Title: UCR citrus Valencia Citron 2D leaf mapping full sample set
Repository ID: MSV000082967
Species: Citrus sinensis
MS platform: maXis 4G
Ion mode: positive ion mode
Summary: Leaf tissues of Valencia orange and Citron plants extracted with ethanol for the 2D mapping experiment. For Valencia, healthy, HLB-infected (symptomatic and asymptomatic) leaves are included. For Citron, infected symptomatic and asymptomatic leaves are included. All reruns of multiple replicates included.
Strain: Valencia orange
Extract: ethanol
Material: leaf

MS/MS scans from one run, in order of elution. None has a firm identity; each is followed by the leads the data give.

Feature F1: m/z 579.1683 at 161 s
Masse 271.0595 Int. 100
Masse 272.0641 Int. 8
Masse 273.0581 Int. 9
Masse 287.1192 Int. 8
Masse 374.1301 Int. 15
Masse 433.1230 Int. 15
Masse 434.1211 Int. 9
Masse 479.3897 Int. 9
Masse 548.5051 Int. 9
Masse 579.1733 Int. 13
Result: [M+H]+ of C27H30O14; a weak lead is Rhoifolin, CC1OC(OC2C(Oc3cc(O)c4c(=O)cc(-c5ccc(O)cc5)oc4c3)OC(CO)C(O)C2O)C(O)C(O)C1O or something close to it. Likely class: Flavonoids. (p = 0.55).
Annotated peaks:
  m/z 271.0595 C15H11O5+
  m/z 273.0581 C11H13O8+
  m/z 579.1733 precursor
Ranked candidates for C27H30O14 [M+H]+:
  Rhoifolin, CC1OC(OC2C(Oc3cc(O)c4c(=O)cc(-c5ccc(O)cc5)oc4c3)OC(CO)C(O)C2O)C(O)C(O)C1O (13%)
  CC1OC(OC2C(CO)OC(Oc3cc(O)c4c(=O)cc(-c5ccc(O)cc5)oc4c3)C(O)C2O)C(O)C(O)C1O (3%)
  none of these (84%)

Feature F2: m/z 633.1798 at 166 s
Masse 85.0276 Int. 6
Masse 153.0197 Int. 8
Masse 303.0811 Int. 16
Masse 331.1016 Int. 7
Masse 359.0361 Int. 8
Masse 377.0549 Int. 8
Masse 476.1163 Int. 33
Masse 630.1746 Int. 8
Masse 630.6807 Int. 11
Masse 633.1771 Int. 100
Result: Best ion formula, uncertain: C28H34NaO15+. (p = 0.84).
Annotated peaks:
  m/z 85.0276 C4H5O2+
  m/z 633.1771 precursor
Ranked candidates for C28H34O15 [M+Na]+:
  Hesperidin, COc1ccc(C2CC(=O)c3c(O)cc(OC4OC(COC5OC(C)C(O)C(O)C5O)C(O)C(O)C4O)cc3O2)cc1O (10%)
  none of these (90%)

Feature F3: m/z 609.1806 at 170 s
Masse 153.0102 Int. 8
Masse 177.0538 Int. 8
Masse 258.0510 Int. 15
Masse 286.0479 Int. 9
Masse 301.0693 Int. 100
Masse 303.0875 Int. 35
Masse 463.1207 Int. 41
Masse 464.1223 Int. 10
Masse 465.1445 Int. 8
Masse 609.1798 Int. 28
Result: [M+H]+ of C28H32O15; a weak lead is Diosmin, COc1ccc(-c2cc(=O)c3c(O)cc(OC4OC(COC5OC(C)C(O)C(O)C5O)C(O)C(O)C4O)cc3o2)cc1O or something close to it. Likely class: Flavonoids. (p = 0.66).
Annotated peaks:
  m/z 177.0538 C10H9O3+
  m/z 301.0693 C16H13O6+
  m/z 303.0875 C16H15O6+
  m/z 463.1207 C22H23O11+
  m/z 609.1798 precursor
Ranked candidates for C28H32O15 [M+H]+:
  Diosmin, COc1ccc(-c2cc(=O)c3c(O)cc(OC4OC(COC5OC(C)C(O)C(O)C5O)C(O)C(O)C4O)cc3o2)cc1O (66%)
  Diosmetin-7-O-neohesperidoside, COc1ccc(-c2cc(=O)c3c(O)cc(OC4OC(CO)C(O)C(O)C4OC4OC(C)C(O)C(O)C4O)cc3o2)cc1O (4%)
  none of these (30%)

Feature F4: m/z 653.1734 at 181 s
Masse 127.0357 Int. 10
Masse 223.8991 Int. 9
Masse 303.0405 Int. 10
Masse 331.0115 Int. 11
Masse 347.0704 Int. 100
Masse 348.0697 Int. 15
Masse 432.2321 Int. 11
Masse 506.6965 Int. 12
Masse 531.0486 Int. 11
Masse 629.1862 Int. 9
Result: Best ion formula, uncertain: C29H33O17+. (p = 0.55).
Annotated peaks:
  m/z 331.0115 C8H11O14+

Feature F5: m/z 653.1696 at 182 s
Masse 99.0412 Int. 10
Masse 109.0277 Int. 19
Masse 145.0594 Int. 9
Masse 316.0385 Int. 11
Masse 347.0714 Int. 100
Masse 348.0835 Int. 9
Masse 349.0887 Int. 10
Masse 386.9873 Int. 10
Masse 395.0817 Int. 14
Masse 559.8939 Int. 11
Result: Best ion formula, uncertain: C29H33O17+. (p = 0.63).
Annotated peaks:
  m/z 109.0277 C6H5O2+
  m/z 349.0887 C17H17O8+
  m/z 395.0817 C14H19O13+

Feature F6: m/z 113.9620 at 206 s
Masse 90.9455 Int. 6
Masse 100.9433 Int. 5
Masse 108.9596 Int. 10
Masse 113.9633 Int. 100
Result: Likely iron adduct ion: FeC2H4NO+. (p = 0.96)

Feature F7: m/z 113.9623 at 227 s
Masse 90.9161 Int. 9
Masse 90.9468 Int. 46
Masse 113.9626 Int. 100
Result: Reads as inorganic or metal-containing ion. This scan alone may not settle the call. (p = 0.61)

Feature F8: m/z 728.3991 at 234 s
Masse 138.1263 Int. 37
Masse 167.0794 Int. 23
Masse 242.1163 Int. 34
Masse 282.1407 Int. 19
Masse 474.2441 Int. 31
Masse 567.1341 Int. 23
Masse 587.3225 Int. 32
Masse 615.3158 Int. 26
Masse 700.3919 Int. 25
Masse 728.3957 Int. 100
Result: Best ion formula, uncertain: C36H54N7O9+. (p = 0.56).
Annotated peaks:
  m/z 138.1263 C9H16N+
  m/z 242.1163 C15H16NO2+
  m/z 282.1407 C8H20N5O6+
  m/z 728.3957 precursor
Ranked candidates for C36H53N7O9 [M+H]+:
  CC(C)CC1NC(=O)C(Cc2ccc(O)cc2)NC(=O)CNC(=O)C(CO)NC(=O)C2CCCN2C(=O)C2CCCN2C(=O)C(CC(C)C)NC1=O (19%)
  Citrusin III, CC(C)CC1NC(=O)C2CCCN2C(=O)C(CO)NC(=O)CNC(=O)C(Cc2ccc(O)cc2)NC(=O)C2CCCN2C(=O)C(CC(C)C)NC1=O (8%)
  none of these (73%)

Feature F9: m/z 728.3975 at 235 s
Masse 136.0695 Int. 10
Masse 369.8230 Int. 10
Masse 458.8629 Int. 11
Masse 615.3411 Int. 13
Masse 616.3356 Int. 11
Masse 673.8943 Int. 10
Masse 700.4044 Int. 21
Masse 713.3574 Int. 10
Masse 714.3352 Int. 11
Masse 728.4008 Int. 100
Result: Best ion formula, uncertain: C36H54N7O9+. This scan alone may not settle the call. (p = 0.77).
Annotated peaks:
  m/z 700.4044 C35H54N7O8+
  m/z 728.4008 precursor
Ranked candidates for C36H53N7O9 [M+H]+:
  CC(C)CC1NC(=O)C(Cc2ccc(O)cc2)NC(=O)CNC(=O)C(CO)NC(=O)C2CCCN2C(=O)C2CCCN2C(=O)C(CC(C)C)NC1=O (17%)
  Citrusin III, CC(C)CC1NC(=O)C2CCCN2C(=O)C(CO)NC(=O)CNC(=O)C(Cc2ccc(O)cc2)NC(=O)C2CCCN2C(=O)C(CC(C)C)NC1=O (7%)
  none of these (76%)

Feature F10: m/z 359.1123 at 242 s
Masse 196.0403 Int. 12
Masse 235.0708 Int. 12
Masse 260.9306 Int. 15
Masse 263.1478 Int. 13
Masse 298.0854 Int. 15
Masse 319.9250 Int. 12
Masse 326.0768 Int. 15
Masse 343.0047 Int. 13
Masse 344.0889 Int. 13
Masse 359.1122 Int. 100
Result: Best ion formula, uncertain: C19H19O7+.

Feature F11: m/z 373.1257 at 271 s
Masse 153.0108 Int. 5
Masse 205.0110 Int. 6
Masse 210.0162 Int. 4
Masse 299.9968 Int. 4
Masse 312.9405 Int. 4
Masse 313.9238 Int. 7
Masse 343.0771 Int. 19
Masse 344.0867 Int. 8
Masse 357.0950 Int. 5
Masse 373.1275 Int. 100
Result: The ion is C20H21O7+. This scan alone may not settle the call.

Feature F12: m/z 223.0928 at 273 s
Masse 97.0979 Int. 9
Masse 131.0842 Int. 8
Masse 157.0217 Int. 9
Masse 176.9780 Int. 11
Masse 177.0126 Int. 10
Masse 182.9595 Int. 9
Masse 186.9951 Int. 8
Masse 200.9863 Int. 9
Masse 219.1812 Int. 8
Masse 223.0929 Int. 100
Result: Best ion formula, uncertain: C10H16NaO4+. This ion alone may not settle the call.

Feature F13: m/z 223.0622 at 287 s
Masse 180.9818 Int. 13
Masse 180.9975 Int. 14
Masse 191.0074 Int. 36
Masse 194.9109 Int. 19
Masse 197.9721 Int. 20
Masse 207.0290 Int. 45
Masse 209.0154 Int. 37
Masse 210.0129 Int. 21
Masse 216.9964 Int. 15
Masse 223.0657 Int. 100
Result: Reads as siloxane background ion. This scan alone may not settle the call. (p = 0.93)

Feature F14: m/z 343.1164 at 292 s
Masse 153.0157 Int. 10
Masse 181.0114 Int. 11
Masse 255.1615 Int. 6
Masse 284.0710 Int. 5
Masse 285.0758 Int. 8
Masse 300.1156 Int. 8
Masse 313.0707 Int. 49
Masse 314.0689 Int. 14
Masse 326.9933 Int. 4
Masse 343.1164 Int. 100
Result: [M+H]+ of C19H18O6; a weak lead is 6-Demethoxytangeretin, COc1ccc(-c2cc(=O)c3c(OC)cc(OC)c(OC)c3o2)cc1 or something close to it. (p = 0.64).
Annotated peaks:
  m/z 181.0114 C8H5O5+
  m/z 285.0758 C16H13O5+
  m/z 313.0707 C17H13O6+
  m/z 343.1164 precursor
Ranked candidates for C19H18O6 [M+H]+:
  6-Demethoxytangeretin, COc1ccc(-c2cc(=O)c3c(OC)cc(OC)c(OC)c3o2)cc1 (45%)
  Scutellarein tetramethyl ether, COc1ccc(-c2cc(=O)c3c(OC)c(OC)c(OC)cc3o2)cc1 (4%)
  none of these (51%)

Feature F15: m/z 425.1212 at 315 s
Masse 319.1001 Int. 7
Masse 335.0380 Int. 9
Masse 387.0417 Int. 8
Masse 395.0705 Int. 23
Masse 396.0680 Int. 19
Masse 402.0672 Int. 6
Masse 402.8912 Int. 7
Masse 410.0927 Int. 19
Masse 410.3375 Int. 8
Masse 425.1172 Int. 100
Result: C21H22NaO8+; most likely C21H22O8 as [M+Na]+. No structure assigned.

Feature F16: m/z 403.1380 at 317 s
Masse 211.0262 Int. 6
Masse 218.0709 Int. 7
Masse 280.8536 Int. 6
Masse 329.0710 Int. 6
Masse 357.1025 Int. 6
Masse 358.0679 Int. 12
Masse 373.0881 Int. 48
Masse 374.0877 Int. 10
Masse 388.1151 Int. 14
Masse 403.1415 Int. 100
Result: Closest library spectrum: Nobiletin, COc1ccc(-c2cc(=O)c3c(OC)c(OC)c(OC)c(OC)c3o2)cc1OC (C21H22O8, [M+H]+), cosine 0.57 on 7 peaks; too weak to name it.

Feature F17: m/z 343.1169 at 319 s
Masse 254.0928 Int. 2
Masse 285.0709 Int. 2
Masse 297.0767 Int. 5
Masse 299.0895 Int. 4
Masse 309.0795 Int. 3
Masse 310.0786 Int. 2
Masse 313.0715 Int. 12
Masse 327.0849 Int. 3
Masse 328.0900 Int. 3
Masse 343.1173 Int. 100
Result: C19H19O6+; most likely C19H18O6 as [M+H]+. No structure assigned. This scan alone may not settle the call. (p = 0.84).
Annotated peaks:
  m/z 297.0767 C17H13O5+
  m/z 299.0895 C17H15O5+
  m/z 313.0715 C17H13O6+
  m/z 327.0849 C18H15O6+
  m/z 343.1173 precursor

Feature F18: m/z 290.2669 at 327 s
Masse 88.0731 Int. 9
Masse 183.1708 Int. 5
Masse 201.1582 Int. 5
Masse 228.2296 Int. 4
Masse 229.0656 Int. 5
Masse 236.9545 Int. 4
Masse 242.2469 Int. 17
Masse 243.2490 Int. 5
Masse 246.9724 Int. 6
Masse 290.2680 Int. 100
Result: Best ion formula, uncertain: C16H36NO3+. This scan alone may not settle the call.

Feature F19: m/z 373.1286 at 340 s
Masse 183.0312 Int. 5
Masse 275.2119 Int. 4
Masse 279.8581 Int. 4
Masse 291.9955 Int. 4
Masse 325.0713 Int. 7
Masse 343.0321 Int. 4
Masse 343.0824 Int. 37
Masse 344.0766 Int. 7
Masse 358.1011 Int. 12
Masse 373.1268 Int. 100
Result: C20H21O7+; most likely C20H20O7 as [M+H]+. No structure assigned. Likely class: Flavonoids. (p = 0.90).
Annotated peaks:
  m/z 325.0713 C18H13O6+
  m/z 343.0824 C18H15O7+
  m/z 373.1268 precursor
Ranked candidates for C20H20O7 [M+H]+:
  Tangeritin, COc1ccc(-c2cc(=O)c3c(OC)c(OC)c(OC)c(OC)c3o2)cc1 (7%)
  Auranetin, COc1ccc(-c2oc3c(OC)c(OC)c(OC)cc3c(=O)c2OC)cc1 (3%)
  none of these (90%)

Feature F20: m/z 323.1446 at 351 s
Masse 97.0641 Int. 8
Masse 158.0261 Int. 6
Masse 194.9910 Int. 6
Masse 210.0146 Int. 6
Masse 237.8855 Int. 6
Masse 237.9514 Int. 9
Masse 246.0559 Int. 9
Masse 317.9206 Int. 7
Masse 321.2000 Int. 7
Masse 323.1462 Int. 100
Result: The ion is C15H24NaO6+. This ion alone may not settle the call.

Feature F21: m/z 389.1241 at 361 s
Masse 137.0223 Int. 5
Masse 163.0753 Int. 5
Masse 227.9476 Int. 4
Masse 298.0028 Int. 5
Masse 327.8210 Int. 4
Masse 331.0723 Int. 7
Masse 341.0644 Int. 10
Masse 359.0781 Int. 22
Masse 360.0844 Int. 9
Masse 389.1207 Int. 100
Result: Best ion formula, uncertain: C20H21O8+.

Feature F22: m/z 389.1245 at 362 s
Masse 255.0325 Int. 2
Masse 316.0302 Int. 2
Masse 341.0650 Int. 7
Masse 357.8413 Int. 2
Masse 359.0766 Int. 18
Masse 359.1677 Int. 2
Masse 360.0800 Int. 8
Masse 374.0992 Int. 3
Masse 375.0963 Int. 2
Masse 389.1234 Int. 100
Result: C20H21O8+; most likely C20H20O8 as [M+H]+. No structure assigned. Likely class: Flavonoids. (p = 0.84).
Annotated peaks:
  m/z 341.0650 C18H13O7+
  m/z 359.0766 C18H15O8+
  m/z 389.1234 precursor
Ranked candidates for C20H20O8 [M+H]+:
  5-Demethylnobiletin, COc1ccc(-c2cc(=O)c3c(O)c(OC)c(OC)c(OC)c3o2)cc1OC (9%)
  UNII-8YB4C23QVN, COc1ccc(-c2cc(=O)c3c(OC)c(OC)c(O)c(OC)c3o2)cc1OC (4%)
  none of these (87%)

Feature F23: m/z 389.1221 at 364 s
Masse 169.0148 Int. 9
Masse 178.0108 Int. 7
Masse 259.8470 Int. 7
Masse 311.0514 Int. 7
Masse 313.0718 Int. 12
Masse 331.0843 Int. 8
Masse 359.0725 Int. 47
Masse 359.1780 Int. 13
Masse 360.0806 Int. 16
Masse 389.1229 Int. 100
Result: C20H21O8+; most likely C20H20O8 as [M+H]+. No structure assigned. Likely class: Flavonoids. (p = 0.84).
Annotated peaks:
  m/z 313.0718 C17H13O6+
  m/z 359.0725 C18H15O8+
  m/z 389.1229 precursor
Ranked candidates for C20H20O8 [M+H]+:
  5-Demethylnobiletin, COc1ccc(-c2cc(=O)c3c(O)c(OC)c(OC)c(OC)c3o2)cc1OC (10%)
  UNII-8YB4C23QVN, COc1ccc(-c2cc(=O)c3c(OC)c(OC)c(O)c(OC)c3o2)cc1OC (3%)
  5-Hydroxyauranetin, COc1ccc(-c2oc3c(OC)c(OC)c(OC)c(O)c3c(=O)c2OC)cc1 (3%)
  none of these (84%)

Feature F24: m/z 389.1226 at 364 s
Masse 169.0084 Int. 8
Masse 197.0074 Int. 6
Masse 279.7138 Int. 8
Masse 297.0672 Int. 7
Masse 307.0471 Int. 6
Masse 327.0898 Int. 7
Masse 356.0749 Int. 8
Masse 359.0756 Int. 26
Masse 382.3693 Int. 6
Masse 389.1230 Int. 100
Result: The ion is C20H21O8+. This scan alone may not settle the call.

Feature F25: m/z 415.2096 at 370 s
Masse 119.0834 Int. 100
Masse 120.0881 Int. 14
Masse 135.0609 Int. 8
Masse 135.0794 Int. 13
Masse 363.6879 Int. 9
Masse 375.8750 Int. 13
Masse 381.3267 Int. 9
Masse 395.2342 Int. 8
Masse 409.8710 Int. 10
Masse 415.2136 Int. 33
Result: The ion is C24H31O6+. This scan alone may not settle the call. Some main peaks are unassigned, so the spectrum may be mixed.

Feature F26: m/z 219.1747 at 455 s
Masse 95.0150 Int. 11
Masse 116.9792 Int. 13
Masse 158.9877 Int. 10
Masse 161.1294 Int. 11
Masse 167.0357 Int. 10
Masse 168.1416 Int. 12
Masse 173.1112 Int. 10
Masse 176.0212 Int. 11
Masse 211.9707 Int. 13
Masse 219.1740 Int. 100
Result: Best ion formula, uncertain: C15H23O+. This scan alone may not settle the call.

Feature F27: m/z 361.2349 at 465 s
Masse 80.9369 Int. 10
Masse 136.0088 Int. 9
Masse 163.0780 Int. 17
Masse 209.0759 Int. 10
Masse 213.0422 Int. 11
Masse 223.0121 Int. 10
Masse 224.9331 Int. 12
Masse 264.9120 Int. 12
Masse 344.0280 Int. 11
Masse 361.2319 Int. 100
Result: Best ion formula, uncertain: C20H34NaO4+. This scan alone may not settle the call.

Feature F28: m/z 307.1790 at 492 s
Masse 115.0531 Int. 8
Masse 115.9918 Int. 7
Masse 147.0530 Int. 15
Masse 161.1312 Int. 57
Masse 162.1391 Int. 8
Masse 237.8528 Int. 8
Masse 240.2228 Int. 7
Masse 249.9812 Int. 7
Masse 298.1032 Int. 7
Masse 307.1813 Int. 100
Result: Best ion formula, uncertain: C20H23N2O+. Likely class: Diazanaphthalenes. (p = 0.88).
Annotated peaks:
  m/z 115.0531 C9H7+
  m/z 161.1312 C12H17+
  m/z 307.1813 precursor

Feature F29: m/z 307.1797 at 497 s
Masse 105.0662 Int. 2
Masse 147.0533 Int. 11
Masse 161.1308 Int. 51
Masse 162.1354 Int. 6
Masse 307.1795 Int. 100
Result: The ion is C20H23N2O+. This scan alone may not settle the call. (p = 0.98).
Annotated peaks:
  m/z 161.1308 C12H17+
  m/z 307.1795 precursor

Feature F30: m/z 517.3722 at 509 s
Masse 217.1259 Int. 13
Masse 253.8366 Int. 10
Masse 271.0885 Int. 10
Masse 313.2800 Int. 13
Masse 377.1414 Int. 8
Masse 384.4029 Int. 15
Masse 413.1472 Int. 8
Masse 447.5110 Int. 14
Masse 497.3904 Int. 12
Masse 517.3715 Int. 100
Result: The ion is C26H54NaO8+. This ion alone may not settle the call.
